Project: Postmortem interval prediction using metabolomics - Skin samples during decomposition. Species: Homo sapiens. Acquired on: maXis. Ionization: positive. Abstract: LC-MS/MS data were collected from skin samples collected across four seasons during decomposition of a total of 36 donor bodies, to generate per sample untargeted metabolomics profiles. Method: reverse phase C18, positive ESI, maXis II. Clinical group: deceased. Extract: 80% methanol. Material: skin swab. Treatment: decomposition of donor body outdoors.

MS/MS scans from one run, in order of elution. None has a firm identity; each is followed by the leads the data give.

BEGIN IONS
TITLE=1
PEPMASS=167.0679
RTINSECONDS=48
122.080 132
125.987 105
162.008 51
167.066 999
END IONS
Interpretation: Best ion formula, uncertain: C5H7N6O+. This scan alone may not settle the call.

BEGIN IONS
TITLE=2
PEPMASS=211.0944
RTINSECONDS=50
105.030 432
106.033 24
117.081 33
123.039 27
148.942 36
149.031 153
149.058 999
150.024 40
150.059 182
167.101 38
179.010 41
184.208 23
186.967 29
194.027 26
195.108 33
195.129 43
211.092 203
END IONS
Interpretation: [M+H]+ of C11H14O4, probably 2-(2-Hydroxyethoxy)ethyl benzoate, O=C(OCCOCCO)c1ccccc1. Class: Benzene and substituted derivatives. This scan alone may not settle the call. Confidence 0.74.
Assigned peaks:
- 149.058 = C9H9O2+ (C2H6O2 lost)
Possible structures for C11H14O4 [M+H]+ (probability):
- 2-(2-Hydroxyethoxy)ethyl benzoate, O=C(OCCOCCO)c1ccccc1: 0.74
- other: 0.26

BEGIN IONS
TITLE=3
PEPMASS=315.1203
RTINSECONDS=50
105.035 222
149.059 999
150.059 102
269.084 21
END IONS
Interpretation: [M+H]+ of C18H18O5, probably Diethylene glycol dibenzoate, O=C(OCCOCCOC(=O)c1ccccc1)c1ccccc1. This scan alone may not settle the call. Confidence 0.87.
Assigned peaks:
- 105.035 = C7H5O+ benzoyl
- 149.059 = C9H9O2+ (C9H10O3 lost)
Possible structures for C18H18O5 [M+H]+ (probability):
- Diethylene glycol dibenzoate, O=C(OCCOCCOC(=O)c1ccccc1)c1ccccc1: 0.87
- other: 0.13

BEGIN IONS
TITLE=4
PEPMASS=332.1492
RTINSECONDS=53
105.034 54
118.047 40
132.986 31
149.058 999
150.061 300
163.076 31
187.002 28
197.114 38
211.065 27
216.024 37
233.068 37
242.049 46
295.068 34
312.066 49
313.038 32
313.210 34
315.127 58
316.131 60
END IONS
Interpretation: C18H22NO5+; most likely C18H18O5 as [M+NH4]+. No structure assigned. This scan alone may not settle the call. Confidence 0.71.
Assigned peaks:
- 105.034 = C7H5O+
- 149.058 = C9H9O2+ (C9H13NO3 lost)
Possible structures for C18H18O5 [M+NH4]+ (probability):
- Diethylene glycol dibenzoate, O=C(OCCOCCOC(=O)c1ccccc1)c1ccccc1: 0.32
- other: 0.68

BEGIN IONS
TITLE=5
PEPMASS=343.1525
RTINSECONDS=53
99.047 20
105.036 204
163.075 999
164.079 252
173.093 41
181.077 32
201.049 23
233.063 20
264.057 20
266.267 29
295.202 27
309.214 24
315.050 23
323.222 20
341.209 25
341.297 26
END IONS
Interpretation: [M+H]+ of C20H22O5, probably Di(propylene glycol) dibenzoate, CC(COCC(C)OC(=O)c1ccccc1)OC(=O)c1ccccc1. This scan alone may not settle the call. Confidence 0.76.
Assigned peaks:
- 163.075 = C10H11O2+ (C10H12O3 lost)
Possible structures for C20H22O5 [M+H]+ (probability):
- Di(propylene glycol) dibenzoate, CC(COCC(C)OC(=O)c1ccccc1)OC(=O)c1ccccc1: 0.76
- 3-(3-benzoyloxypropoxy)propyl benzoate, O=C(OCCCOCCCOC(=O)c1ccccc1)c1ccccc1: 0.06
- 2-(2-benzoyloxypropoxy)propyl benzoate, CC(COC(=O)c1ccccc1)OCC(C)OC(=O)c1ccccc1: 0.05
- other: 0.13

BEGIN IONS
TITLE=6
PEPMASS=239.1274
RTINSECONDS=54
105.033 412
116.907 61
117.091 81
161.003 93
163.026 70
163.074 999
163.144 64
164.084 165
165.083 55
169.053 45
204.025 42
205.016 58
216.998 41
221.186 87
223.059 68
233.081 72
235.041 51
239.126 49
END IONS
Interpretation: Composition C13H19O4+; not identified further. This scan alone may not settle the call. Much of the strong signal is not assigned to this ion.

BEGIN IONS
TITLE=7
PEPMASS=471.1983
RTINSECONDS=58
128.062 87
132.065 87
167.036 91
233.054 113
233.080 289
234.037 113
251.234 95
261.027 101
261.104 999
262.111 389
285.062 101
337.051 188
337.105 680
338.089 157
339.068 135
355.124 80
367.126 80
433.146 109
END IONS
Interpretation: Best ion formula, uncertain: C24H32NaO8+. This scan alone may not settle the call. Much of the strong signal is not assigned to this ion.

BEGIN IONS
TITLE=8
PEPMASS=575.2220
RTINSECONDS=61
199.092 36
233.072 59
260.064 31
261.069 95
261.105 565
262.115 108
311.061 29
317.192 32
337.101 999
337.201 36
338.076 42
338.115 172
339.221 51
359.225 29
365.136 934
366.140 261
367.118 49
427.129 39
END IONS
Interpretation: C31H36NaO9+; most likely C31H36O9 as [M+Na]+. No structure assigned. Much of the strong signal is not assigned to this ion.

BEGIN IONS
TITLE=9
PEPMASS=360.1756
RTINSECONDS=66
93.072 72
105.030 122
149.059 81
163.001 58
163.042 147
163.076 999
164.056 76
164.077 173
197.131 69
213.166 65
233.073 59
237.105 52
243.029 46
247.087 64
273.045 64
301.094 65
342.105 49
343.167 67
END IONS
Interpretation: [M+NH4]+ of C20H22O5; a weak lead is Di(propylene glycol) dibenzoate, CC(COCC(C)OC(=O)c1ccccc1)OC(=O)c1ccccc1 or something close to it. This scan alone may not settle the call. Confidence 0.59.
Assigned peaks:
- 149.059 = C9H9O2+
- 163.076 = C10H11O2+ (C10H15NO3 lost)
- 164.056 = C5H10NO5+ (C15H16 lost)
- 197.131 = C15H17+ (C5H9NO5 lost)
Possible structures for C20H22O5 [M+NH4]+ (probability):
- Di(propylene glycol) dibenzoate, CC(COCC(C)OC(=O)c1ccccc1)OC(=O)c1ccccc1: 0.26
- 2-(2-benzoyloxypropoxy)propyl benzoate, CC(COC(=O)c1ccccc1)OCC(C)OC(=O)c1ccccc1: 0.09
- 2-(1-benzoyloxypropan-2-yloxy)propyl benzoate, CC(COC(=O)c1ccccc1)OC(C)COC(=O)c1ccccc1: 0.08
- 3-(3-benzoyloxypropoxy)propyl benzoate, O=C(OCCCOCCCOC(=O)c1ccccc1)c1ccccc1: 0.06
- other: 0.51

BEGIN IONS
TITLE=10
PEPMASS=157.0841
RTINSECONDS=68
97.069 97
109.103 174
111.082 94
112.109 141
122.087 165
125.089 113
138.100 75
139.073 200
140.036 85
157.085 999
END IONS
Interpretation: Best ion formula, uncertain: C8H13O3+. This scan alone may not settle the call.

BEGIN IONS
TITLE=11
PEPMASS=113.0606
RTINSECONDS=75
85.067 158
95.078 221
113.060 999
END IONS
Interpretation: Composition C6H9O2+; not identified further. This scan alone may not settle the call.

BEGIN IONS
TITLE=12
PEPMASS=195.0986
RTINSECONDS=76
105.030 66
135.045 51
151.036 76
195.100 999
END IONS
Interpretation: Best ion formula, uncertain: C9H16NaO3+. Confidence 0.71.
Assigned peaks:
- 105.030 = C5H6NaO+ (C4H10O2 lost)
- 151.036 = C6H8NaO3+ (C3H8 lost)
- 195.100 = precursor
Possible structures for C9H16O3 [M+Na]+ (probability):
- 5-(2-methyl-1,3-dioxolan-2-yl)pentan-2-one, CC(=O)CCCC1(C)OCCO1: 0.10
- other: 0.90

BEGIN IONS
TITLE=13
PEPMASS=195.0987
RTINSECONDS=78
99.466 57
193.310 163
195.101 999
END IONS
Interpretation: Best ion formula, uncertain: C9H16NaO3+. This scan alone may not settle the call.

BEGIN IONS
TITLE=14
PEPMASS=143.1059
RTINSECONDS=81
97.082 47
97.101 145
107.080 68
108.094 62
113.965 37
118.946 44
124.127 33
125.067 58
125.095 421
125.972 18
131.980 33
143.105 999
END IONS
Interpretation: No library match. Formula candidates: C8H15O2+ (44% of fragment height). Top candidate: [M+H]+ of C8H14O2. If C8H15O2+: main product ions: 125.095 C8H13O+, 97.101 C7H13+. Neutral losses: H2O to 125.095, CH2O2 to 97.101.

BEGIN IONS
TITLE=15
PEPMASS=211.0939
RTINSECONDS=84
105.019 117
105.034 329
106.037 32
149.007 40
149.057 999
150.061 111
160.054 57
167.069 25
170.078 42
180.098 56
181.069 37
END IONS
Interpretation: Composition C11H15O4+; not identified further. This scan alone may not settle the call. Much of the strong signal is not assigned to this ion.

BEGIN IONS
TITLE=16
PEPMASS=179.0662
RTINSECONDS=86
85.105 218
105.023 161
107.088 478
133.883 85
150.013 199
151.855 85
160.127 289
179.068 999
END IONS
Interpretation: Best ion formula, uncertain: C8H12NaO3+. This ion alone may not settle the call.

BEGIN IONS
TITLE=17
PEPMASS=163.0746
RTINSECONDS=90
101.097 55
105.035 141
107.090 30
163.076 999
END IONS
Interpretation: Best ion formula, uncertain: C10H11O2+. Possibly formed in the source.

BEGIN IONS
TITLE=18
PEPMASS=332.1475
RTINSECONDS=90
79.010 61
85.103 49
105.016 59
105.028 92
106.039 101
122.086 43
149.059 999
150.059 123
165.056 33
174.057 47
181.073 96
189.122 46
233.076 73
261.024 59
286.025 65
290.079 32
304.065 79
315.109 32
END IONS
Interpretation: [M+NH4]+ of C18H18O5; a weak lead is Diethylene glycol dibenzoate, O=C(OCCOCCOC(=O)c1ccccc1)c1ccccc1 or something close to it. Confidence 0.53.
Assigned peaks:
- 85.103 = C6H13+
- 149.059 = C9H9O2+ (C9H13NO3 lost)
Possible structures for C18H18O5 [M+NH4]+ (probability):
- Diethylene glycol dibenzoate, O=C(OCCOCCOC(=O)c1ccccc1)c1ccccc1: 0.27
- other: 0.73

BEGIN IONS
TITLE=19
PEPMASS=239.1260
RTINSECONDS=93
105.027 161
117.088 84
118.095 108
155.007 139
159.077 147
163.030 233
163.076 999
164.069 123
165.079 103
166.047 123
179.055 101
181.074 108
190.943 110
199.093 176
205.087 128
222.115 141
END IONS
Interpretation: Composition C13H19O4+; not identified further. This scan alone may not settle the call. Much of the strong signal is not assigned to this ion.

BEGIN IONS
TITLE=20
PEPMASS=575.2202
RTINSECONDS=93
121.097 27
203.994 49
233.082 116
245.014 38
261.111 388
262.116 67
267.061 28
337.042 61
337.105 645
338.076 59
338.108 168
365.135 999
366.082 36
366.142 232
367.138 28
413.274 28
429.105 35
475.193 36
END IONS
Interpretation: C31H36NaO9+; most likely C31H36O9 as [M+Na]+. No structure assigned. Confidence 0.77.
Assigned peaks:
- 233.082 = C13H13O4+

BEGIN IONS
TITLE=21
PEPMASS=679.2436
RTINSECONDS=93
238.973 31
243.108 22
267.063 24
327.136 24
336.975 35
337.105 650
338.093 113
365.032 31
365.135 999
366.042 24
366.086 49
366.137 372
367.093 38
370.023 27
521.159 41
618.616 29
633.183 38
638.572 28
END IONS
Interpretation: Best ion formula, uncertain: C35H35N8O5S+. This scan alone may not settle the call. Confidence 0.62.
Possible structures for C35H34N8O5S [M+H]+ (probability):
- [C-]#[N+]C(=Cc1cc2c(s1)-c1ccc(N(C)CCOC(=O)NCc3ccc(COc4nc(N)nc5nc[nH]c45)cc3)cc1C2(C)C)C(=O)OC: 0.19
- COC(=O)C(C#N)=Cc1cc2c(s1)-c1ccc(N(C)CCOC(=O)NCc3ccc(COc4nc(N)nc5nc[nH]c45)cc3)cc1C2(C)C: 0.06
- other: 0.75

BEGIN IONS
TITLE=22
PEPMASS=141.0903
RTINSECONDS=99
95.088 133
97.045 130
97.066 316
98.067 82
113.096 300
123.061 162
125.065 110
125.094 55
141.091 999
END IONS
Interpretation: C8H13O2+; most likely C8H12O2 as [M+H]+. No structure assigned.

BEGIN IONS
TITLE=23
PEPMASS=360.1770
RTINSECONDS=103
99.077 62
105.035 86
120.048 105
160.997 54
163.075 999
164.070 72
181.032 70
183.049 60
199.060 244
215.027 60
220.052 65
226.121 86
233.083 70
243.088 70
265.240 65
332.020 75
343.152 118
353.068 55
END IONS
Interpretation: Best ion formula, uncertain: C20H26NO5+. This scan alone may not settle the call. Confidence 0.78.
Assigned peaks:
- 105.035 = C7H5O+
- 163.075 = C10H11O2+ (C10H15NO3 lost)
- 164.070 = C9H10NO2+ (C11H16O3 lost)
- 199.060 = C9H11O5+ (C11H15N lost)
- 226.121 = C15H16NO+ (C5H10O4 lost)
- 233.083 = C13H13O4+ (C7H13NO lost)
- 343.152 = C20H23O5+ (NH3 lost)

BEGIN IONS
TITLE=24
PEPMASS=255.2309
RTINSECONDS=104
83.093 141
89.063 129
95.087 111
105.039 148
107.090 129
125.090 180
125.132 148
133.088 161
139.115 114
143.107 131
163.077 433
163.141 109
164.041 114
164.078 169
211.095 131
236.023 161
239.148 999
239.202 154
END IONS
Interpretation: Best ion formula, uncertain: C16H31O2+. Much of the strong signal is not assigned to this ion.

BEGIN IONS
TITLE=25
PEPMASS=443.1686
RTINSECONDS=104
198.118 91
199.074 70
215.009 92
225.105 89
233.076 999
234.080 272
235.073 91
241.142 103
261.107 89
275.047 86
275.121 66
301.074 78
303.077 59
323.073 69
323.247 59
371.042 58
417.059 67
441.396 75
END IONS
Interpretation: Composition C22H28NaO8+; not identified further. This scan alone may not settle the call. Confidence 0.94.
Assigned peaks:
- 233.076 = C11H14NaO4+
- 261.107 = C13H18NaO4+ (C9H10O4 lost)
- 301.074 = C16H13O6+ (C6H15NaO2 lost)
